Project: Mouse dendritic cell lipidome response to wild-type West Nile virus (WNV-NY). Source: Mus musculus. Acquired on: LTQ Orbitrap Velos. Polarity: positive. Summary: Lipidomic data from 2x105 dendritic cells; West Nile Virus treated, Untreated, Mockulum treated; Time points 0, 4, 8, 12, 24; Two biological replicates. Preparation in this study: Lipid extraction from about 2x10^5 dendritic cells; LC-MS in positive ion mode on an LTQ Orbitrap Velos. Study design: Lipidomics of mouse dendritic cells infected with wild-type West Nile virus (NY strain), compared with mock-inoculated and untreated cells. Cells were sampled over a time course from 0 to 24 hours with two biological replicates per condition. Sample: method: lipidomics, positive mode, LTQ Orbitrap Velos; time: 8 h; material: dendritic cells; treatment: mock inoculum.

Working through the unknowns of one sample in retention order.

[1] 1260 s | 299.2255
strong (>30%): 163.150 [C12H19+] 181.161 [C12H21O+] 227.166 [C13H23O3+ (C4H8O lost)] 245.177 [C13H25O4+ (C4H6 lost)] 299.224 [precursor]
medium (5-30%): 95.087 [C7H11+] 97.102 [C7H13+] 107.087 [C8H11+] 109.102 [C8H13+] 125.097 [C8H13O+] 173.134 191.145 209.156 [C13H21O2+ (C4H10O2 lost)] 281.214 [C17H29O3+ (H2O lost)]
ID: Likely formula C17H30O4 ([M+H]+, ion C17H31O4+). Estimated probability 0.82.
Chance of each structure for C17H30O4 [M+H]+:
- 1,6-dioxacyclononadecane-7,19-dione, O=C1CCCCCCCCCCCC(=O)OCCCCO1: 0.29
- 3-methyl-1,5-dioxacyclooctadecane-6,18-dione, CC1COC(=O)CCCCCCCCCCCC(=O)OC1: 0.20
- none of these: 0.51

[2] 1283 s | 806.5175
strong (>30%): 370.193 588.389
medium (5-30%): 241.221 [C15H29O2+] 589.379
weak (<5%): 371.205 535.519 547.608 549.621 577.460 578.389 747.687 788.605 789.761
ID: Likely formula C48H69N3O6 ([M+Na]+, ion C48H69N3NaO6+). Likely class: Benzene and substituted derivatives. A better scan would help confirm this. Estimated probability 0.75.
Chance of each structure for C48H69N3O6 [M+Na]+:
- Irganox 3114, CC(C)(C)c1cc(Cn2c(=O)n(Cc3cc(C(C)(C)C)c(O)c(C(C)(C)C)c3)c(=O)n(Cc3cc(C(C)(C)C)c(O)c(C(C)(C)C)c3)c2=O)cc(C(C)(C)C)c1O: 0.30
- none of these: 0.70

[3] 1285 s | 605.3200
strong (>30%): 271.219 279.107 335.182 [C19H28O3P+] 549.304
medium (5-30%): 215.154 223.081 241.170 243.225 297.163 [C16H26O3P+] 353.302 437.252 493.211 547.484 587.441
ID: [M+H]+ of C33H50O6P2, probably Bis (2,4-di-tert-butylphenyl) pentaerythritol diphosphite, CC(C)(C)c1ccc(OP2OCC3(CO2)COP(Oc2ccc(C(C)(C)C)cc2C(C)(C)C)OC3)c(C(C)(C)C)c1. Likely class: Benzene and substituted derivatives. A better scan would help confirm this. Estimated probability 0.73.
Chance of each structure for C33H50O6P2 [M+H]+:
- Bis (2,4-di-tert-butylphenyl) pentaerythritol diphosphite, CC(C)(C)c1ccc(OP2OCC3(CO2)COP(Oc2ccc(C(C)(C)C)cc2C(C)(C)C)OC3)c(C(C)(C)C)c1: 0.73
- none of these: 0.27

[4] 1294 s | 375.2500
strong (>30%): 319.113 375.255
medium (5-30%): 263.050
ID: The ion is C21H36NaO4+. Another ion of the same compound would help confirm this.

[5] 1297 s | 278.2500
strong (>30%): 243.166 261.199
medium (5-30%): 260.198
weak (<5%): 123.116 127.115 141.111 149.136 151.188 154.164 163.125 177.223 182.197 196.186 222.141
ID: The ion is C18H32NO+. A better scan would help confirm this. Some main peaks are unassigned, so the spectrum may be mixed.

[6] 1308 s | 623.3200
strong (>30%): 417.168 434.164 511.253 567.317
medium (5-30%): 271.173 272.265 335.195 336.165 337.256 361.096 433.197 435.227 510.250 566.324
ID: Ion formula probably C33H51O7P2+. What was isolated is the M+2 isotope of that ion.

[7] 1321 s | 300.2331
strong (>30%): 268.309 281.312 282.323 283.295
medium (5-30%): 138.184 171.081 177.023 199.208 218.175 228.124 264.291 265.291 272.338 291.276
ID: The ion is C18H31NNaO+. Another ion of the same compound would help confirm this. Some main peaks are unassigned, so the spectrum may be mixed.

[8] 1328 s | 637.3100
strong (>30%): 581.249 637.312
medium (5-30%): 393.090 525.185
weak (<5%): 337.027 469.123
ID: Candidate ion formulas, none certain: C29H49O15+ (score 0.37, explains 100%). Precursor loses C4H8 to 581.249.

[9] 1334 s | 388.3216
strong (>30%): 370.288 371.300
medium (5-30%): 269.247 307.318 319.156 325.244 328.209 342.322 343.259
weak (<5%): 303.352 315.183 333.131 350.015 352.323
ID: Candidate ion formulas, none certain: C25H42NO2+ (score 0.38, explains 40%).

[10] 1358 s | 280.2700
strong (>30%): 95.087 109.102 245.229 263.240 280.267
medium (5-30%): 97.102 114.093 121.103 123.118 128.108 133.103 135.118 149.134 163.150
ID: Unknown.

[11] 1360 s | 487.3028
strong (>30%): 375.176 [C21H28O4P+]
medium (5-30%): 181.124 232.112 319.112 [C17H20O4P+] 431.238 [C25H36O4P+ (C4H8 lost)]
weak (<5%): 207.756 235.111
ID: Likely formula C29H43O4P ([M+H]+, ion C29H44O4P+). Likely class: Organic phosphoric acids and derivatives. Estimated probability 0.90.
Chance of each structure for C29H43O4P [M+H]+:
- CC(C)(C)c1cc2c(c(C(C)(C)C)c1)OP(=O)(O)Oc1c(cc(C(C)(C)C)cc1C(C)(C)C)C2: 0.53
- CC(C)(C)c1ccc2c(C(C)(C)C)c1Cc1c(C(C)(C)C)ccc(c1C(C)(C)C)OP(=O)(O)O2: 0.04
- COP1(=O)Oc2c(cc(C(C)(C)C)cc2C(C)(C)C)-c2cc(C(C)(C)C)cc(C(C)(C)C)c2O1: 0.04
- CC(C)(C)c1cc2c(c(C(C)(C)C)c1)Cc1c(cc(C(C)(C)C)cc1C(C)(C)C)OP(=O)(O)O2: 0.04
- none of these: 0.35

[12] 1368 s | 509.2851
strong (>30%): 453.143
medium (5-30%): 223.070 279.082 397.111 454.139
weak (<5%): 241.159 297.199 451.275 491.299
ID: Ion formula probably C29H43NaO4P+. Another ion of the same compound would help confirm this. Some main peaks are unassigned, so the spectrum may be mixed.

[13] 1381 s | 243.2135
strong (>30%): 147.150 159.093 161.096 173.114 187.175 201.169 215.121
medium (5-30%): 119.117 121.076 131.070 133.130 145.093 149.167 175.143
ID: Precursor loses C3H6 to 201.169.

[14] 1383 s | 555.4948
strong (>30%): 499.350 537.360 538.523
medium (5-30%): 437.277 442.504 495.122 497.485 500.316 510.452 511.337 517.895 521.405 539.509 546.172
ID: Ion formula probably C36H63N2O2+. Another ion of the same compound would help confirm this. Some main peaks are unassigned, so the spectrum may be mixed.

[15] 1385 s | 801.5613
strong (>30%): 219.124 784.431
medium (5-30%): 203.142 [C9H19N2O3+] 728.523
weak (<5%): 219.974 504.194 545.485 546.640 559.833 560.442 672.505 782.993
ID: Tentatively Irganox 3114, CC(C)(C)c1cc(Cn2c(=O)n(Cc3cc(C(C)(C)C)c(O)c(C(C)(C)C)c3)c(=O)n(Cc3cc(C(C)(C)C)c(O)c(C(C)(C)C)c3)c2=O)cc(C(C)(C)C)c1O (C48H69N3O6, [M+NH4]+). A better scan would help confirm this. Estimated probability 0.65.
Chance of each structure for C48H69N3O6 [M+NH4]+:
- Irganox 3114, CC(C)(C)c1cc(Cn2c(=O)n(Cc3cc(C(C)(C)C)c(O)c(C(C)(C)C)c3)c(=O)n(Cc3cc(C(C)(C)C)c(O)c(C(C)(C)C)c3)c2=O)cc(C(C)(C)C)c1O: 0.65
- none of these: 0.35

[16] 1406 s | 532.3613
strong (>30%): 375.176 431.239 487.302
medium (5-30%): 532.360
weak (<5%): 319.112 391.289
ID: Candidate ion formulas, none certain: C38H46NO+ (score 0.35, explains 100%). Precursor loses C2H7N to 487.302.

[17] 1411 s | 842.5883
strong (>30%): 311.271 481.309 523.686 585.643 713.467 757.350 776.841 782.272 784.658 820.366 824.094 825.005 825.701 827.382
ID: Ion formula probably C50H76N5O6+. Another ion of the same compound would help confirm this. Some main peaks are unassigned, so the spectrum may be mixed.

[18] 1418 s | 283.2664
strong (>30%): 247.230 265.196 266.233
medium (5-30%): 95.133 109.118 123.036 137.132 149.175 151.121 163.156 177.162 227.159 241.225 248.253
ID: No annotation.

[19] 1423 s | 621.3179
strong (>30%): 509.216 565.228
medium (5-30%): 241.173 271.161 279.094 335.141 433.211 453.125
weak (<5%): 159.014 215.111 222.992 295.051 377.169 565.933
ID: The ion is C33H51O7P2+. A better scan would help confirm this. Some main peaks are unassigned, so the spectrum may be mixed.

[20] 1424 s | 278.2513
strong (>30%): 244.232 262.222 [C17H28NO+ (CH4 lost)]
medium (5-30%): 243.208 261.240
weak (<5%): 137.099 163.118 164.119 177.139 178.169 195.243 209.086 220.196 222.154 223.146
ID: A weak lead: FA 18:3 amide, C18H31NO, [M+H]+. A better scan would help confirm this. Estimated probability 0.56.

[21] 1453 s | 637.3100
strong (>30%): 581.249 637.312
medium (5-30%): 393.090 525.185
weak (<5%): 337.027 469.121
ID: Candidate ion formulas, none certain: C29H49O15+ (score 0.39, explains 100%). Precursor loses C4H8 to 581.249.

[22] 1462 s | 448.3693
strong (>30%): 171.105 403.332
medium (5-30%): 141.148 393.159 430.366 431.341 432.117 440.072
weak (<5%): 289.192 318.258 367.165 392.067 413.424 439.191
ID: Candidate ion formulas, none certain: C24H50NO6+ (score 0.26, explains 44%). Precursor loses NH3 to 431.341.

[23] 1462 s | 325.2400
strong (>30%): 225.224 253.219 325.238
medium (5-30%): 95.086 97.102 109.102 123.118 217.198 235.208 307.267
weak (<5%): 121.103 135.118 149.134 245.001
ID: Candidate ion formulas, none certain: C19H33O4+ (score 0.48, explains 87%). Low-mass fragments fit 123.118 C9H15+, 97.102 C7H13+.

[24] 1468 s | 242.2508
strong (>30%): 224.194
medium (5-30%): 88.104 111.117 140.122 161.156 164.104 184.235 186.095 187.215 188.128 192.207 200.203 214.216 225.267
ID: Precursor loses C3H6 to 200.203.

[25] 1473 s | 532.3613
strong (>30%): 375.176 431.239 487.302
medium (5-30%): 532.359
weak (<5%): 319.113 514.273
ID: Candidate ion formulas, none certain: C38H46NO+ (score 0.31, explains 95%). Precursor loses C2H7N to 487.302.

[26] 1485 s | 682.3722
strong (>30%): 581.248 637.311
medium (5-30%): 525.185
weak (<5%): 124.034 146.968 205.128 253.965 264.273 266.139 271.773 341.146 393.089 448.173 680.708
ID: Candidate ion formulas, none certain: C31H56NO15+ (score 0.16, explains 71%).

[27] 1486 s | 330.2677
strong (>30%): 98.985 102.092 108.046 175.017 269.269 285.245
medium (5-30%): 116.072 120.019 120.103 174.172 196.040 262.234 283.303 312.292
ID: Precursor loses CH3NO to 285.245. Low-mass fragments fit 174.172 C7H20N5+, 120.103 C5H14NO2+, 116.072 C5H10NO2+.

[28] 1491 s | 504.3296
strong (>30%): 375.176 [C21H28O4P+] 431.239 [C25H36O4P+ (C4H11N lost)]
medium (5-30%): 108.046 445.274 487.302 [C29H44O4P+ (NH3 lost)]
weak (<5%): 115.011 157.142 163.016 299.065 372.840 378.134 379.907 495.842
ID: Ion formula probably C29H47NO4P+. Estimated probability 0.59.
Chance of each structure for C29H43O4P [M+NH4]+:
- CC(C)(C)c1cc2c(c(C(C)(C)C)c1)OP(=O)(O)Oc1c(cc(C(C)(C)C)cc1C(C)(C)C)C2: 0.47
- none of these: 0.53

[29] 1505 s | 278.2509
strong (>30%): 243.213 [C18H27+ (H2O + NH3 lost)] 261.224 [C18H29O+ (NH3 lost)] 278.251 [precursor]
medium (5-30%): 95.087 [C7H11+] 109.102 [C8H13+] 121.102 [C9H13+] 123.118 [C9H15+] 135.118 [C10H15+] 137.134 [C10H17+] 149.134 [C11H17+] 151.150 [C11H19+] 163.150 [C12H19+] 173.134 177.166 [C13H21+]
ID: Ion formula probably C18H32NO+. Estimated probability 0.80.
